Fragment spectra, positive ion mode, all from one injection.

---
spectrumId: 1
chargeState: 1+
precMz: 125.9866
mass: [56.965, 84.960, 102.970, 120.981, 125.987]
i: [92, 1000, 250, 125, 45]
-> Probably not a sample metabolite as such: calcium adduct ion, CaC3H4NO2+. Confidence 0.65. Retention time: 253 s.

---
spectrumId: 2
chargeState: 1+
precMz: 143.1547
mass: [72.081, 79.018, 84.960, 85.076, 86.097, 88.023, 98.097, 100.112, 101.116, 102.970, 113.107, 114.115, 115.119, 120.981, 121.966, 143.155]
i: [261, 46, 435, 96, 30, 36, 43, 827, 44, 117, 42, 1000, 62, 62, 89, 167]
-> Ion C8H19N2+, likely [M+H]+ of C8H18N2; structure open. Confidence 0.75. Retention time: 264 s.
Peak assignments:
  143.155 = C8H19N2+ precursor
  113.107 = C6H13N2+ (loss of C2H6)
  100.112 = C6H14N+ (loss of C2H5N)
  98.097 = C6H12N+ (loss of C2H7N)
  85.076 = C4H9N2+ (loss of C4H10)
  72.081 = C4H10N+ (loss of C4H9N)

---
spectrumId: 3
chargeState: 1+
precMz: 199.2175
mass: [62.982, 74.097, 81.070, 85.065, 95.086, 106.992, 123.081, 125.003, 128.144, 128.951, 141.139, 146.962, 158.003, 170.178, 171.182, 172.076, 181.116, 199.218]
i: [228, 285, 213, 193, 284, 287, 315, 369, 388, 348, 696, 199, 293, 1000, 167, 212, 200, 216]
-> Tentative composition C12H27N2+. This scan alone may not settle the call. Some main peaks are unassigned, so the spectrum may be mixed. Retention time: 261 s.

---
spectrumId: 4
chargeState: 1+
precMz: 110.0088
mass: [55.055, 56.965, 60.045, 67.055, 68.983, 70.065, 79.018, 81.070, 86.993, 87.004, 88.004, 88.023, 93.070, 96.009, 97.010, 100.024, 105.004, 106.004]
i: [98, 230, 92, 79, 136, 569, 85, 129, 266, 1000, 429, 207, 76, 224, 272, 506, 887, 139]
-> Probably not a sample metabolite as such: magnesium adduct ion, MgC3H4NO2+. Confidence 0.78. Retention time: 258 s.

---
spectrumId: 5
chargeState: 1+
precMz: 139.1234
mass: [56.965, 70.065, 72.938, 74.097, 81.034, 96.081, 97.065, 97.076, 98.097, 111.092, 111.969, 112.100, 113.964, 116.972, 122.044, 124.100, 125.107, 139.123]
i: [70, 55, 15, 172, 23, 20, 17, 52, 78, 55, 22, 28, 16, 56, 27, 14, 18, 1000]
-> Tentative composition C8H15N2+. The call may need more than this one scan. Confidence 0.73. Retention time: 255 s.
Peak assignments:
  139.123 = C8H15N2+ precursor
  125.107 = C7H13N2+ (loss of CH2)
  111.092 = C6H11N2+ (loss of C2H4)
  98.097 = C6H12N+ (loss of C2H3N)
  97.076 = C5H9N2+ (loss of C3H6)
  96.081 = C6H10N+ (loss of C2H5N)
  74.097 = C4H12N+ (loss of C4H3N)
  70.065 = C4H8N+ (loss of C4H7N)

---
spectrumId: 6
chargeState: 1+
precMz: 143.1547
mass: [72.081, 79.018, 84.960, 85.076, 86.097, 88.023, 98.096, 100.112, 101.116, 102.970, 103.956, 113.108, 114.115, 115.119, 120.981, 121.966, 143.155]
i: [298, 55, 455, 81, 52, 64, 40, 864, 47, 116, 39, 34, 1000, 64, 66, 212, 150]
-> Ion C8H19N2+, likely [M+H]+ of C8H18N2; structure open. Confidence 0.75. Retention time: 274 s.
Peak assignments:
  143.155 = C8H19N2+ precursor
  100.112 = C6H14N+ (loss of C2H5N)
  86.097 = C5H12N+ (loss of C3H7N)
  85.076 = C4H9N2+ (loss of C4H10)
  72.081 = C4H10N+ (loss of C4H9N)

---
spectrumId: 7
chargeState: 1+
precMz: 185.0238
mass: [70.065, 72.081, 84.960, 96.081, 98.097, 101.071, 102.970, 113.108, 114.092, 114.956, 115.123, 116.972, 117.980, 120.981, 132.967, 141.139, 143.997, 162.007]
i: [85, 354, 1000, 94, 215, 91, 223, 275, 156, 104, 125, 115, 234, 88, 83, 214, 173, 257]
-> Likely inorganic or metal-containing ion. This scan alone may not settle the call. Confidence 0.78. Retention time: 254 s.

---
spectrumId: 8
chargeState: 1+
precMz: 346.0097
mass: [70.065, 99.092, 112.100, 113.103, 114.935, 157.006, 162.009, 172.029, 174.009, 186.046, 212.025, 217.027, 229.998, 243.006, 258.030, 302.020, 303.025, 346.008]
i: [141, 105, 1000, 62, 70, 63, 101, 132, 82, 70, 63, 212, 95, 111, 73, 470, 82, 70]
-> Mass differences fit CO2 to 302.020. By mass alone: 99.092 C5H11N2+, 70.065 C4H8N+. Retention time: 255 s.

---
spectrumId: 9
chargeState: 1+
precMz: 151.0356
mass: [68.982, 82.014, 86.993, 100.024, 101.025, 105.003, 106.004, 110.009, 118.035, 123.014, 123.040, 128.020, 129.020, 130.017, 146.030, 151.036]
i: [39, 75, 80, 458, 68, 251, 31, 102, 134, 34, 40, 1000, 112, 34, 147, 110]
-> Probably not a sample metabolite as such: magnesium adduct ion, MgC5H7N2O2+. Confidence 0.79. Retention time: 272 s.

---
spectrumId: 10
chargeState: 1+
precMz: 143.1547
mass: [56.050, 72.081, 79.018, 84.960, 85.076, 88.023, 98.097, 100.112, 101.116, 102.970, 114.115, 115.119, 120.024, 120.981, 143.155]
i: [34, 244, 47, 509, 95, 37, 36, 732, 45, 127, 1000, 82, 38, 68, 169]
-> Ion C8H19N2+, likely [M+H]+ of C8H18N2; structure open. Confidence 0.75. Retention time: 243 s.
Peak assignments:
  143.155 = C8H19N2+ precursor
  100.112 = C6H14N+ (loss of C2H5N)
  85.076 = C4H9N2+ (loss of C4H10)
  72.081 = C4H10N+ (loss of C4H9N)

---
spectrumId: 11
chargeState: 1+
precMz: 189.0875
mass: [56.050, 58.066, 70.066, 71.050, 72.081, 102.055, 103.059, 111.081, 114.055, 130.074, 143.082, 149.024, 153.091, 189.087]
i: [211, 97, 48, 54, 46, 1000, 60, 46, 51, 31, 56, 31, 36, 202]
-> [M+H]+ of C7H12N2O4; best candidate, uncertain: 2-[3-(carboxymethyl)imidazolidin-1-yl]acetic acid, O=C(O)CN1CCN(CC(=O)O)C1. Likely class: Carboxylic acids and derivatives. Confidence 0.61. Retention time: 247 s.
Structure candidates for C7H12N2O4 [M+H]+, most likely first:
  2-[3-(carboxymethyl)imidazolidin-1-yl]acetic acid, O=C(O)CN1CCN(CC(=O)O)C1 61%
  none of these 39%
Peak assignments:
  189.087 = C7H13N2O4+ precursor
  143.082 = C6H11N2O2+ (loss of CH2O2)
  114.055 = C5H8NO2+ (loss of C2H5NO2)
  102.055 = C4H8NO2+ (loss of C3H5NO2)
  72.081 = C4H10N+ (loss of C3H3NO4)
  71.050 = C4H7O+ (loss of C3H6N2O3)
  70.066 = C4H8N+ (loss of C3H5NO4)
  58.066 = C3H8N+ (loss of C4H5NO4)
  56.050 = C3H6N+ (loss of C4H7NO4)

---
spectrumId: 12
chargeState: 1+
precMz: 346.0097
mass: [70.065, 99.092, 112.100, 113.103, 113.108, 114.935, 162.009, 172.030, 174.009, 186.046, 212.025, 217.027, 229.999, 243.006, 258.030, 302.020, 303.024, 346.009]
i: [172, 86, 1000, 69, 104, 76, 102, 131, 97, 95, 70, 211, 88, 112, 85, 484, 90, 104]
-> Mass differences fit CO2 to 302.020. By mass alone: 113.108 C6H13N2+, 99.092 C5H11N2+, 70.065 C4H8N+. Often a marker: 70.065 (proline immonium); isomers are possible. Retention time: 266 s.

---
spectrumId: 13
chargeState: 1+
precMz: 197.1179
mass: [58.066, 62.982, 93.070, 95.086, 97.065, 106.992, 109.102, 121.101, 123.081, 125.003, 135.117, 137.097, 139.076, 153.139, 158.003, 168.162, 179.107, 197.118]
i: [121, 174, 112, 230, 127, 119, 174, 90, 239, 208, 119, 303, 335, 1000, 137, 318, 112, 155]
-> Ion C11H17O3+, likely [M+H]+ of C11H16O3; structure open. Some main peaks are unassigned, so the spectrum may be mixed. Retention time: 255 s.

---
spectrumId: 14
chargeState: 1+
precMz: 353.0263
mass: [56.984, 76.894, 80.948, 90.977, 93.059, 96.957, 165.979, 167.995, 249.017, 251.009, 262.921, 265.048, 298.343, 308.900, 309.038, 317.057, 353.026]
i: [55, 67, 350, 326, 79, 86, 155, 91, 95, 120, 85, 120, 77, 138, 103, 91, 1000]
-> Likely inorganic or metal-containing ion. Confidence 0.80. Retention time: 275 s.

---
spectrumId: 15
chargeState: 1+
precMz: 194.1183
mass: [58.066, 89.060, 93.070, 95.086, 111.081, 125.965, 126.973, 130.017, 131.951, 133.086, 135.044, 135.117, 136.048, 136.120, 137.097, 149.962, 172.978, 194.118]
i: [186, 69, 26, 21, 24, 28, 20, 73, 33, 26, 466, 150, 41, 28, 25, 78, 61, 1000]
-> Tentative composition C11H16NO2+. Confidence 0.66. Retention time: 253 s.
Structure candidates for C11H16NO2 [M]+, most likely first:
  (3-carboxyphenyl)methyl-trimethylazanium, C[N+](C)(C)Cc1cccc(C(=O)O)c1 47%
  (4-carboxyphenyl)methyl-trimethylazanium, C[N+](C)(C)Cc1ccc(C(=O)O)cc1 5%
  none of these 48%
Peak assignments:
  194.118 = C11H16NO2+ precursor
  137.097 = C9H13O+ (loss of C2H3NO)
  135.117 = C10H15+ (loss of CHNO2)
  135.044 = C8H7O2+ (loss of C3H9N)
  111.081 = C7H11O+ (loss of C4H5NO)
  95.086 = C7H11+ (loss of C4H5NO2)
  93.070 = C7H9+ (loss of C4H7NO2)
  58.066 = C3H8N+ (loss of C8H8O2)

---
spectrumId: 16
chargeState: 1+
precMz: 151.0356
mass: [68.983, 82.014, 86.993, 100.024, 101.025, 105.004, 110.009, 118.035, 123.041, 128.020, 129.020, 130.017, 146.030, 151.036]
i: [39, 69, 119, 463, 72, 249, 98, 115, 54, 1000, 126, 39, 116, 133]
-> Probably not a sample metabolite as such: magnesium adduct ion, MgC5H7N2O2+. Confidence 0.79. Retention time: 251 s.

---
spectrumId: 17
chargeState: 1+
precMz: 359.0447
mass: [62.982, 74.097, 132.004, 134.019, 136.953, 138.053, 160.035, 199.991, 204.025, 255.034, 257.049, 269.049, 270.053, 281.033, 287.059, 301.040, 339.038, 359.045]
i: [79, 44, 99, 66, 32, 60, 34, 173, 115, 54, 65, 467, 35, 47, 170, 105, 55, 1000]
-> Mass differences fit HF to 339.038. By mass alone: 74.097 C4H12N+. Retention time: 246 s.

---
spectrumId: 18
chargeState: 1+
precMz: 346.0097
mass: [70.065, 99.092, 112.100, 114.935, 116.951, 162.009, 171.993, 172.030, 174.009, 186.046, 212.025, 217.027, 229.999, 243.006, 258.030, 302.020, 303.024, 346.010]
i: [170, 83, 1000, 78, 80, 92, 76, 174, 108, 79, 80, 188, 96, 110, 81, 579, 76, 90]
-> Mass differences fit CO2 to 302.020. By mass alone: 99.092 C5H11N2+, 70.065 C4H8N+. Often a marker: 70.065 (proline immonium); isomers are possible. Retention time: 244 s.

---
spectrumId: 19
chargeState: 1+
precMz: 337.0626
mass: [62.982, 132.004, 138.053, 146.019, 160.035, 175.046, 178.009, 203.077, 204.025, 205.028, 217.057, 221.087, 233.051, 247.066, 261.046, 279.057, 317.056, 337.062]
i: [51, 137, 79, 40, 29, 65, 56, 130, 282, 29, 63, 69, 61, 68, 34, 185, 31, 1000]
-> Mass differences fit HF to 317.056. Retention time: 255 s.

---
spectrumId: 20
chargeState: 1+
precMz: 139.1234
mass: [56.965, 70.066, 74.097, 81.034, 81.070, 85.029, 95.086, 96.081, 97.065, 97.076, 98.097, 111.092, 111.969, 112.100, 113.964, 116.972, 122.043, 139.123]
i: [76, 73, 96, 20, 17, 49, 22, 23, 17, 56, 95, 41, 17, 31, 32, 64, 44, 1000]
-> Tentative composition C8H15N2+. The call may need more than this one scan. Confidence 0.73. Retention time: 245 s.
Peak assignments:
  139.123 = C8H15N2+ precursor
  111.092 = C6H11N2+ (loss of C2H4)
  98.097 = C6H12N+ (loss of C2H3N)
  97.076 = C5H9N2+ (loss of C3H6)
  96.081 = C6H10N+ (loss of C2H5N)
  95.086 = C7H11+ (loss of CH4N2)
  81.070 = C6H9+ (loss of C2H6N2)
  74.097 = C4H12N+ (loss of C4H3N)
  70.066 = C4H8N+ (loss of C4H7N)

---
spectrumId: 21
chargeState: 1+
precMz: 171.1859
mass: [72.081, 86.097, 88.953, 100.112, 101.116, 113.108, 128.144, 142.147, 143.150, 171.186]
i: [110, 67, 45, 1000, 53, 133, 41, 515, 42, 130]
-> Ion C10H23N2+, likely [M+H]+ of C10H22N2; structure open. Confidence 0.89. Retention time: 245 s.
Structure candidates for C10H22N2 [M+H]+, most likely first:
  N,N,N',N'-tetraethylethene-1,2-diamine, CCN(C=CN(CC)CC)CC 16%
  none of these 84%
Peak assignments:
  171.186 = C10H23N2+ precursor
  128.144 = C8H18N+ (loss of C2H5N)
  113.108 = C6H13N2+ (loss of C4H10)
  100.112 = C6H14N+ (loss of C4H9N)
  86.097 = C5H12N+ (loss of C5H11N)
  72.081 = C4H10N+ (loss of C6H13N)

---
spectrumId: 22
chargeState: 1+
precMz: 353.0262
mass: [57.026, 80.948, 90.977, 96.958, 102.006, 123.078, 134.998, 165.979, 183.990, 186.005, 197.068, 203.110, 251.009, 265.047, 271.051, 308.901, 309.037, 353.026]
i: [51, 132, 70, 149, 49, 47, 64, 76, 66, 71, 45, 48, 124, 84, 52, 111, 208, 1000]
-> Tentative composition C16H10NaO8+. This scan alone may not settle the call. Retention time: 249 s.

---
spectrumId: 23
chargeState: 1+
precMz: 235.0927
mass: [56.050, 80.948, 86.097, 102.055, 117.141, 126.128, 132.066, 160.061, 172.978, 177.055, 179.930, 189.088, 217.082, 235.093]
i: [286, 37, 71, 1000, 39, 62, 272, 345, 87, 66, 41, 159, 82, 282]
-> [M+H]+ of C8H14N2O6; best candidate, uncertain: Ethylenediaminetriacetic acid, O=C(O)CNCCN(CC(=O)O)CC(=O)O. Likely class: Carboxylic acids and derivatives. Confidence 0.70. Retention time: 270 s.
Structure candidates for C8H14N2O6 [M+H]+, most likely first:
  Ethylenediaminetriacetic acid, O=C(O)CNCCN(CC(=O)O)CC(=O)O 70%
  none of these 30%
Peak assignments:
  235.093 = C8H15N2O6+ precursor
  217.082 = C8H13N2O5+ (loss of H2O)
  189.088 = C7H13N2O4+ (loss of CH2O2)
  160.061 = C6H10NO4+ (loss of C2H5NO2)
  132.066 = C5H10NO3+ (loss of C3H5NO3)
  102.055 = C4H8NO2+ (loss of C4H7NO4)
  86.097 = C5H12N+ (loss of C3H3NO6)
  56.050 = C3H6N+ (loss of C5H9NO6)

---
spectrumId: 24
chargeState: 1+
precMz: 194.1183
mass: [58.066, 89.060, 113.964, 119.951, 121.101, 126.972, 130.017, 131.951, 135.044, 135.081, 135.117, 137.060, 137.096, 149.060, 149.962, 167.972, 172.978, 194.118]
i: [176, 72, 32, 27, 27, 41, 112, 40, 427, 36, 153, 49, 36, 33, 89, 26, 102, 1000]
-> Tentative composition C11H16NO2+. Confidence 0.62. Retention time: 274 s.
Structure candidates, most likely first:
  (3-carboxyphenyl)methyl-trimethylazanium, C[N+](C)(C)Cc1cccc(C(=O)O)c1 as [M]+ 34%
  (4-carboxyphenyl)methyl-trimethylazanium, C[N+](C)(C)Cc1ccc(C(=O)O)cc1 as [M]+ 12%
  1,3-Benzodioxolylbutanamine, CCC(N)Cc1ccc2c(c1)OCO2 as [M+H]+ 5%
  none of these 49%
Peak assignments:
  194.118 = C11H16NO2+ precursor
  149.060 = C9H9O2+ (loss of C2H7N)
  137.096 = C9H13O+ (loss of C2H3NO)
  137.060 = C8H9O2+ (loss of C3H7N)
  135.117 = C10H15+ (loss of CHNO2)
  135.081 = C9H11O+ (loss of C2H5NO)
  135.044 = C8H7O2+ (loss of C3H9N)
  121.101 = C9H13+ (loss of C2H3NO2)
  58.066 = C3H8N+ (loss of C8H8O2)

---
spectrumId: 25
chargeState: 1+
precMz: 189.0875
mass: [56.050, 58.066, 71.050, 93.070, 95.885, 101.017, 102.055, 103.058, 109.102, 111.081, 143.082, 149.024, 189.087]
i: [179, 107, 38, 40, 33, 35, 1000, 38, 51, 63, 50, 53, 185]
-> [M+H]+ of C7H12N2O4; best candidate, uncertain: 2-[3-(carboxymethyl)imidazolidin-1-yl]acetic acid, O=C(O)CN1CCN(CC(=O)O)C1. Confidence 0.60. Retention time: 257 s.
Structure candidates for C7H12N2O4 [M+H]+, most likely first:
  2-[3-(carboxymethyl)imidazolidin-1-yl]acetic acid, O=C(O)CN1CCN(CC(=O)O)C1 60%
  none of these 40%
Peak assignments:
  189.087 = C7H13N2O4+ precursor
  143.082 = C6H11N2O2+ (loss of CH2O2)
  102.055 = C4H8NO2+ (loss of C3H5NO2)
  58.066 = C3H8N+ (loss of C4H5NO4)
  56.050 = C3H6N+ (loss of C4H7NO4)

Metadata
Sample origin: Rattus norvegicus
Mass spectrometer: Q Exactive
Sex: male
Study: Nicotine Feeding Response Metabolomics
Keywords: nicotine, untargetted metabolomics
